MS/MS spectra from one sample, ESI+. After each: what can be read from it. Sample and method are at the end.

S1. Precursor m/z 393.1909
* 109.0649 : 19 C7H9O+
* 197.1326 : 20 C15H17+
* 213.1277 : 21 C15H17O+
* 227.1075 : 19 C15H15O2+
* 227.1431 : 19 C16H19O+
* 255.1384 : 29 C17H19O2+
* 269.1540 : 22 C18H21O2+
* 273.1491 : 21 C17H21O3+
* 283.1336 : 19 C18H19O3+
* 301.1441 : 26 C18H21O4+ (loss of C3H8O3)
* 315.1590 : 28 C19H23O4+ (loss of C2H6O3)
* 333.1699 : 20 C19H25O5+ (loss of C2H4O2)
* 361.1645 : 30 C20H25O6+ (loss of CH4O)
* 393.1915 : 100 C21H29O7+ precursor
Result: Ion C21H29O7+, likely [M+H]+ of C21H28O7; structure open. (p = 0.87). Elutes at 9.2 min.

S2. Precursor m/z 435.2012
* 93.0700 : 11 C7H9+
* 95.0856 : 10 C7H11+
* 105.0702 : 12 C8H9+
* 107.0856 : 11 C8H11+
* 109.0649 : 9 C7H9O+
* 109.1015 : 9 C8H13+
* 119.0856 : 12 C9H11+
* 123.0806 : 9 C8H11O+
* 133.1011 : 9 C10H13+
* 161.0962 : 10 C11H13O+
* 171.1171 : 10 C13H15+
* 297.1494 : 9 C19H21O3+
* 357.2083 : 10
* 435.2007 : 100 C23H31O8+ precursor
Result: Tentative composition C23H31O8+. (p = 0.57). Elutes at 9.3 min.

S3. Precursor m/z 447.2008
* 93.0701 : 10 C7H9+
* 95.0855 : 7 C7H11+
* 107.0858 : 10 C8H11+
* 109.0647 : 8 C7H9O+
* 119.0858 : 8 C9H11+
* 131.0856 : 7 C10H11+
* 145.1015 : 7 C11H13+
* 161.0962 : 10 C11H13O+
* 171.1169 : 9 C13H15+
* 211.1119 : 7 C15H15O+
* 281.1540 : 7 C19H21O2+
* 415.1764 : 8 C23H27O7+ (loss of CH4O)
* 429.2312 : 10
* 447.1994 : 100 C24H31O8+ precursor
Result: Tentative composition C24H31O8+. This scan alone may not settle the call. (p = 0.68). Elutes at 9.3 min.

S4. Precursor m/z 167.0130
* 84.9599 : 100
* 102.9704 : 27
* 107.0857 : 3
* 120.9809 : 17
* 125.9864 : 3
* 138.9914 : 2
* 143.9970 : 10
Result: Likely inorganic or metal-containing ion. (p = 0.80). Elutes at 9.3 min.

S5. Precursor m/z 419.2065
* 95.0855 : 11 C7H11+
* 105.0701 : 10 C8H9+
* 109.0649 : 11 C7H9O+
* 119.0857 : 11 C9H11+
* 121.1015 : 11 C9H13+
* 133.1011 : 10 C10H13+
* 185.0969 : 10 C13H13O+
* 281.1539 : 10 C19H21O2+
* 295.1701 : 9 C20H23O2+
* 309.1489 : 10 C20H21O3+
* 327.1601 : 10 C20H23O4+ (loss of C3H8O3)
* 341.1754 : 15 C21H25O4+ (loss of C2H6O3)
* 401.1902 : 10
* 419.2053 : 100 C23H31O7+ precursor
Result: Ion C23H31O7+, likely [M+H]+ of C23H30O7; structure open. (p = 0.71). Elutes at 9.4 min.

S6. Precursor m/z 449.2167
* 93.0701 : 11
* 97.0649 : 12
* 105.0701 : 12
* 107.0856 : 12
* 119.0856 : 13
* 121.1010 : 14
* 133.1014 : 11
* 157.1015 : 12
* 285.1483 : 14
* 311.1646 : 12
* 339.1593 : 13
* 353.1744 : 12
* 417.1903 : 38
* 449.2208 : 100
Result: Losses from the precursor: CH4O to 417.1903. Candidate ion formulas, none certain: C24H33O8+ 0.75. The first would be C24H32O8 as [M+H]+. Assuming C24H33O8+: main product ions: 417.1903 C23H29O7+, 353.1744 C22H25O4+, 339.1593 C21H23O4+, 311.1646 C20H23O3+, 285.1483 C18H21O3+, 157.1015 C12H13+, 133.1014 C10H13+, 121.1010 C9H13+, 119.0856 C9H11+, 107.0856 C8H11+, 105.0701 C8H9+, 97.0649 C6H9O+, 93.0701 C7H9+. Elutes at 9.5 min.

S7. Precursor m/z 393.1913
* 107.0856 : 26 C8H11+
* 171.1169 : 25 C13H15+
* 173.0965 : 26 C12H13O+
* 213.1285 : 22 C15H17O+
* 255.1383 : 26 C17H19O2+
* 283.1351 : 23
* 283.1665 : 23
* 297.1488 : 23 C19H21O3+ (loss of C2H8O4)
* 297.1847 : 22 C20H25O2+ (loss of CH4O5)
* 301.1441 : 27 C18H21O4+ (loss of C3H8O3)
* 315.1591 : 24 C19H23O4+ (loss of C2H6O3)
* 315.1961 : 23 C20H27O3+ (loss of CH2O4)
* 361.1649 : 24 C20H25O6+ (loss of CH4O)
* 393.1900 : 100 C21H29O7+ precursor
Result: Ion C21H29O7+, likely [M+H]+ of C21H28O7; structure open. (p = 0.75). Elutes at 9.5 min.

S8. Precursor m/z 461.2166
* 107.0854 : 9 C8H11+
* 109.0649 : 10 C7H9O+
* 109.1014 : 9 C8H13+
* 119.0857 : 10 C9H11+
* 121.1012 : 10 C9H13+
* 131.0855 : 9 C10H11+
* 133.1016 : 10 C10H13+
* 135.0807 : 10 C9H11O+
* 145.1015 : 10 C11H13+
* 161.0961 : 11 C11H13O+
* 173.0966 : 9 C12H13O+
* 241.1232 : 9 C16H17O2+
* 283.1694 : 9 C19H23O2+
* 461.2198 : 100 C25H33O8+ precursor
Result: Tentative composition C25H33O8+. (p = 0.90). Elutes at 9.6 min.

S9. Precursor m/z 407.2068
* 93.0699 : 18 C7H9+
* 105.0700 : 20 C8H9+
* 107.0857 : 23 C8H11+
* 119.0856 : 23 C9H11+
* 157.1014 : 20 C12H13+
* 161.0962 : 19 C11H13O+
* 241.1216 : 18
* 255.1382 : 23 C17H19O2+
* 269.1541 : 20 C18H21O2+
* 283.1333 : 19
* 297.1487 : 20 C19H21O3+
* 315.1596 : 24 C19H23O4+ (loss of C3H8O3)
* 375.1787 : 26
* 407.2087 : 100 C22H31O7+ precursor
Result: Composition C22H31O7+; not identified further. (p = 1.00). Elutes at 9.7 min.

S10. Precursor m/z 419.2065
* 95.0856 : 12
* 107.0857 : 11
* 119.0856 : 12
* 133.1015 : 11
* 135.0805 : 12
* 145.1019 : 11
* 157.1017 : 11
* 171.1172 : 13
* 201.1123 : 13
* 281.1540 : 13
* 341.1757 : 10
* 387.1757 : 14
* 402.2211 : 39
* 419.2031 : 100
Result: Low-mass fragments fit 171.1172 C13H15+, 157.1017 C12H13+, 145.1019 C11H13+, 135.0805 C9H11O+, 133.1015 C10H13+, 119.0856 C9H11+, 107.0857 C8H11+, 95.0856 C7H11+. Elutes at 9.8 min.

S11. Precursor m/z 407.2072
* 81.0702 : 21 C6H9+
* 95.0857 : 25 C7H11+
* 107.0857 : 27 C8H11+
* 109.0649 : 21 C7H9O+
* 119.0858 : 21 C9H11+
* 157.1016 : 22 C12H13+
* 203.1062 : 20 C13H15O2+
* 241.1226 : 20 C16H17O2+
* 255.1381 : 26 C17H19O2+
* 269.1550 : 21 C18H21O2+
* 301.1808 : 34 C19H25O3+
* 315.1596 : 26 C19H23O4+ (loss of C3H8O3)
* 357.2073 : 23
* 407.2088 : 100 C22H31O7+ precursor
Result: Ion C22H31O7+, likely [M+H]+ of C22H30O7; structure open. (p = 0.81). Elutes at 9.8 min.

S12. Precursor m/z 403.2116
* 95.0858 : 10 C7H11+
* 107.0857 : 14 C8H11+
* 109.0650 : 9 C7H9O+
* 109.1012 : 12 C8H13+
* 133.1015 : 9 C10H13+
* 145.1013 : 12 C11H13+
* 159.1172 : 10 C12H15+
* 161.0969 : 9 C11H13O+
* 173.0966 : 9 C12H13O+
* 251.1436 : 10 C18H19O+
* 283.1701 : 9 C19H23O2+
* 325.1808 : 13 C21H25O3+ (loss of C2H6O3)
* 371.1853 : 13 C22H27O5+ (loss of CH4O)
* 403.2104 : 100 C23H31O6+ precursor
Result: Tentative composition C23H31O6+. (p = 0.85). Elutes at 9.9 min.

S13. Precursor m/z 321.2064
* 89.0599 : 61
* 95.0856 : 13 C7H11+
* 97.0284 : 15 C5H5O2+
* 107.0857 : 14 C8H11+
* 119.0858 : 14 C9H11+
* 133.0861 : 19
* 159.1171 : 14 C12H15+
* 187.1126 : 14 C13H15O+
* 191.1431 : 24 C13H19O+
* 219.1384 : 63 C14H19O2+
* 289.1799 : 19 C18H25O3+ (loss of CH4O)
* 289.2277 : 43
* 303.1962 : 13 C19H27O3+ (loss of H2O)
* 321.2062 : 100 C19H29O4+ precursor
Result: Ion C19H29O4+, likely [M+H]+ of C19H28O4; structure open. (p = 0.86). Elutes at 10.1 min.

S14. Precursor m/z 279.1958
* 107.0858 : 6 C8H11+
* 145.1014 : 7 C11H13+
* 149.0235 : 7
* 149.0964 : 7 C10H13O+
* 159.1169 : 6 C12H15+
* 163.1120 : 7 C11H15O+
* 191.1068 : 8 C12H15O2+ (loss of C5H12O)
* 205.1223 : 9 C13H17O2+ (loss of C4H10O)
* 219.0574 : 50
* 219.1382 : 7 C14H19O2+ (loss of C3H8O)
* 219.1744 : 9 C15H23O+ (loss of C2H4O2)
* 223.1332 : 8 C13H19O3+ (loss of C4H8)
* 247.1694 : 9 C16H23O2+ (loss of CH4O)
* 279.1962 : 100 C17H27O3+ precursor
Result: Composition C17H27O3+; not identified further. (p = 0.99). Elutes at 10.1 min.

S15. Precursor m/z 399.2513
* 81.0702 : 14 C6H9+
* 83.0857 : 32 C6H11+
* 95.0857 : 16 C7H11+
* 98.9842 : 19 H4O4P+
* 101.0963 : 38 C6H13O+ (*CCOCCCC)
* 107.0856 : 14 C8H11+
* 109.1014 : 13 C8H13+
* 119.0861 : 15 C9H11+
* 121.1018 : 17 C9H13+
* 143.0105 : 18 C2H8O5P+
* 199.0734 : 100 C6H16O5P+
* 299.1628 : 41 C12H28O6P+ (*OP(=O)(OCCOCCCC)OCCOCCCC)
* 358.1512 : 17
* 399.2552 : 23 C18H40O7P+ precursor
Result: [M+H]+ of C18H39O7P, probably Tri(butoxyethyl)phosphate, CCCCOCCOP(=O)(OCCOCCCC)OCCOCCCC. Class: Organic phosphoric acids and derivatives. (p = 0.77). Elutes at 10.5 min.
Possible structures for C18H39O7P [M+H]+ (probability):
- Tri(butoxyethyl)phosphate, CCCCOCCOP(=O)(OCCOCCCC)OCCOCCCC (0.77)
- tris(6-hydroxyhexyl) phosphate, O=P(OCCCCCCO)(OCCCCCCO)OCCCCCCO (0.13)
- something else (0.10)

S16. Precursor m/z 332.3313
* 91.0544 : 45 C7H7+
* 240.2691 : 27 C16H34N+ (loss of C7H8)
* 291.1932 : 1
* 332.3318 : 100 C23H42N+ precursor
Result: [M]+ of C23H42N; a weak lead is Benzyl-dimethyl-tetradecylammonium, CCCCCCCCCCCCCC[N+](C)(C)Cc1ccccc1 or something close to it. Class: Benzene and substituted derivatives. (p = 0.64). Elutes at 10.6 min.
Possible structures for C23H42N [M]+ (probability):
- Benzyl-dimethyl-tetradecylammonium, CCCCCCCCCCCCCC[N+](C)(C)Cc1ccccc1 (0.32)
- something else (0.68)

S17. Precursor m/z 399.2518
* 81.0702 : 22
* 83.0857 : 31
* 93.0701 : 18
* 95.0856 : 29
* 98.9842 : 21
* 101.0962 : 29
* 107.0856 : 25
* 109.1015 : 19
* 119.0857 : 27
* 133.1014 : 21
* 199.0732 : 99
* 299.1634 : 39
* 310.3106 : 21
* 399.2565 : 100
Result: Candidate ion formulas, none certain: C18H40O7P+ 0.77. The first would be C18H39O7P as [M+H]+. Assuming C18H40O7P+: fragments: 299.1634 C12H28O6P+, 199.0732 C6H16O5P+, 133.1014 C10H13+, 119.0857 C9H11+, 109.1015 C8H13+, 107.0856 C8H11+, 101.0962 C6H13O+, 98.9842 H4O4P+, 95.0856 C7H11+, 93.0701 C7H9+, 83.0857 C6H11+, 81.0702 C6H9+. Elutes at 10.8 min.

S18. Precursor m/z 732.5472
* 85.1014 : 18 C6H13+
* 87.0441 : 12 C4H7O2+
* 89.0598 : 100 C4H9O2+
* 102.0794 : 4
* 117.0913 : 15 C6H13O2+
* 133.0862 : 53 C6H13O3+
* 177.1121 : 16 C8H17O4+
* 256.8837 : 4
* 257.2475 : 6 C16H33O2+
* 367.7913 : 5
* 475.3526 : 18
* 489.3644 : 5
* 544.8852 : 4
* 732.5493 : 59 C36H78NO13+ precursor
Result: [M+NH4]+ of C36H74O13; a weak lead is CCCCCCCCCCCCOCCOCCOCCOCCOCCOCCOCCOCCOCCOCCOCCOCCO or something close to it. (p = 0.52). Elutes at 10.8 min.
Possible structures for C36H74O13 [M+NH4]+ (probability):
- CCCCCCCCCCCCOCCOCCOCCOCCOCCOCCOCCOCCOCCOCCOCCOCCO (0.52)
- something else (0.48)

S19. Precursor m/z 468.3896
* 85.1014 : 17 C6H13+
* 87.0443 : 3
* 89.0599 : 100
* 97.1015 : 4 C7H13+
* 99.1171 : 2
* 107.0705 : 4
* 111.1172 : 3
* 117.0912 : 4
* 133.0861 : 52
* 177.1125 : 16
* 257.2481 : 8 C16H33O2+
* 283.1754 : 13 C12H27O7+
* 301.2739 : 3
* 451.3640 : 19 C24H51O7+ (loss of NH3)
Result: Ion C24H54NO7+, likely [M+NH4]+ of C24H50O7; structure open. (p = 0.82). Elutes at 10.9 min.
Possible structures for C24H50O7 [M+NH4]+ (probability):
- Hexaethylene glycol monododecyl ether, CCCCCCCCCCCCOCCOCCOCCOCCOCCOCCO (0.38)
- CCCCCCCCCCC(C)OCCOCCOCCOCCOCCOCCO (in silico) (0.05)
- something else (0.57)

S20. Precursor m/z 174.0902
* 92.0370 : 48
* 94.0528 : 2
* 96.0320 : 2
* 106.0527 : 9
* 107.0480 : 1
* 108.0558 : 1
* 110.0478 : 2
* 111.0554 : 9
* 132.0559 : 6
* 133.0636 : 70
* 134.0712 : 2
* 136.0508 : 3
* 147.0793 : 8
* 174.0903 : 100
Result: Losses from the precursor: HCN to 147.0793. Low-mass fragments fit 132.0559 C7H6N3+. Elutes at 11.0 min.

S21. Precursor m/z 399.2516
* 83.0858 : 47 C6H11+
* 95.0857 : 25 C7H11+
* 98.9843 : 17 H4O4P+
* 101.0965 : 35 C6H13O+
* 109.1014 : 21 C8H13+
* 117.0549 : 45 C5H9O3+
* 119.0856 : 17 C9H11+
* 121.1010 : 14 C9H13+
* 143.0110 : 18 C2H8O5P+
* 199.0732 : 100 C6H16O5P+
* 299.1615 : 38 C12H28O6P+
* 350.2419 : 42
* 367.2265 : 16 C17H36O6P+ (loss of CH4O)
* 399.2538 : 27 C18H40O7P+ precursor
Result: Likely Tri(butoxyethyl)phosphate, CCCCOCCOP(=O)(OCCOCCCC)OCCOCCCC or a close isomer (C18H39O7P, [M+H]+). (p = 0.70). Elutes at 11.0 min.
Possible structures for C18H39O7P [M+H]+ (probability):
- Tri(butoxyethyl)phosphate, CCCCOCCOP(=O)(OCCOCCCC)OCCOCCCC (0.12)
- something else (0.88)

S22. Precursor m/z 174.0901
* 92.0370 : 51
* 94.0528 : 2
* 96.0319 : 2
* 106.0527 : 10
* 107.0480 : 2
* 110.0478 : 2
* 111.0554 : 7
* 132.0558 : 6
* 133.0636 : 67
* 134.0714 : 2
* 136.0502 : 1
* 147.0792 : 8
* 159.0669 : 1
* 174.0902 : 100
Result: Losses from the precursor: HCN to 147.0792. Low-mass fragments fit 132.0558 C7H6N3+. Elutes at 11.1 min.

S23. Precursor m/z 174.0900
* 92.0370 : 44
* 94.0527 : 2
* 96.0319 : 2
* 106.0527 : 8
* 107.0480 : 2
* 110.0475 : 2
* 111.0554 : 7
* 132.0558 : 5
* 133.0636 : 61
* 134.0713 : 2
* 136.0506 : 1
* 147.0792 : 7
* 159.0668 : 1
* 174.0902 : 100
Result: Losses from the precursor: HCN to 147.0792. Low-mass fragments fit 132.0558 C7H6N3+. Elutes at 11.2 min.

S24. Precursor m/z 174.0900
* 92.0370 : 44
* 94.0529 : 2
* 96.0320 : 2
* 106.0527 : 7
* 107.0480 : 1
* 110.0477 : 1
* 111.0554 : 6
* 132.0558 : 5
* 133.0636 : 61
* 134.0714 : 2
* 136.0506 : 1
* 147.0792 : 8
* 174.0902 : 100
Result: Losses from the precursor: HCN to 147.0792. Low-mass fragments fit 132.0558 C7H6N3+. Elutes at 11.3 min.

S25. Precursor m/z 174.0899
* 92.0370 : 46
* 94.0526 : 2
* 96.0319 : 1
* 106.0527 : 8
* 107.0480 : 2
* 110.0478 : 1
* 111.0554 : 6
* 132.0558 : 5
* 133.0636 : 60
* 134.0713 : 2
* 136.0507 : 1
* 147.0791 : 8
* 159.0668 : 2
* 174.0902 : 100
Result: Losses from the precursor: HCN to 147.0791. Low-mass fragments fit 132.0558 C7H6N3+. Elutes at 11.4 min.

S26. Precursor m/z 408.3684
* 83.0858 : 4 C6H11+
* 85.1014 : 18 C6H13+
* 89.0599 : 100
* 97.1013 : 5 C7H13+
* 107.0702 : 8 C4H11O3+
* 111.1169 : 2
* 113.1325 : 2
* 133.0861 : 47
* 151.0971 : 7 C6H15O4+
* 177.1120 : 10
* 195.1229 : 40 C8H19O5+
* 285.2788 : 4
* 391.3423 : 43 C22H47O5+ (loss of NH3)
Result: [M+NH4]+ of C22H46O5; a weak lead is 2-[2-[2-(2-tetradecoxyethoxy)ethoxy]ethoxy]ethanol, CCCCCCCCCCCCCCOCCOCCOCCOCCO or something close to it. (p = 0.69). Elutes at 11.4 min.
Possible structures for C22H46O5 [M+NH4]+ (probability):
- 2-[2-[2-(2-tetradecoxyethoxy)ethoxy]ethoxy]ethanol, CCCCCCCCCCCCCCOCCOCCOCCOCCO (0.69)
- something else (0.31)

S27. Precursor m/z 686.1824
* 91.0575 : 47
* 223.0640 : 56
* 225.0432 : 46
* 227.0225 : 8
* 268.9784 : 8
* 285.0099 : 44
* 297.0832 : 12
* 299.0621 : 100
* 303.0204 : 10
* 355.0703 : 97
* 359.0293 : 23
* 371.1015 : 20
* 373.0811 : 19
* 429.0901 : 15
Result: Likely siloxane background ion. (p = 0.95). Elutes at 11.5 min.

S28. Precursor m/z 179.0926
* 81.0450 : 3
* 95.0605 : 25 C5H7N2+ (loss of C3H4N2O)
* 96.0558 : 5 C4H6N3+ (loss of C4H5NO)
* 97.0397 : 5 C4H5N2O+ (loss of C4H6N2)
* 97.0762 : 3
* 110.0714 : 3
* 120.0555 : 5 C6H6N3+ (loss of C2H5NO)
* 136.0873 : 3
* 137.0823 : 100 C6H9N4+ (loss of C2H2O)
* 138.0665 : 5 C6H8N3O+ (loss of C2H3N)
* 138.1025 : 4
* 161.0828 : 4
* 162.1027 : 3
* 179.0933 : 23 C8H11N4O+ precursor
Result: Ion C8H11N4O+, likely [M+H]+ of C8H10N4O; structure open. (p = 0.82). Elutes at 11.6 min.

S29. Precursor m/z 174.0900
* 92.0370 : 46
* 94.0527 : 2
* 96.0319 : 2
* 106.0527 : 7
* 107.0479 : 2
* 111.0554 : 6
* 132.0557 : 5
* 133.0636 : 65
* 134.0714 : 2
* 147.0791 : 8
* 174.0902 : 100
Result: Losses from the precursor: HCN to 147.0791. Low-mass fragments fit 132.0557 C7H6N3+. Elutes at 11.6 min.

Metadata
Source given for the study: environmental samples
Acquired on: Q Exactive
Extract: solid phase extraction (PPL), methanol
Material: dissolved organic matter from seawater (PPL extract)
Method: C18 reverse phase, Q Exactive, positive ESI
Project: Lab ETNP 2017 and 2018
Keywords: DOM, marine metabolomes
Accession: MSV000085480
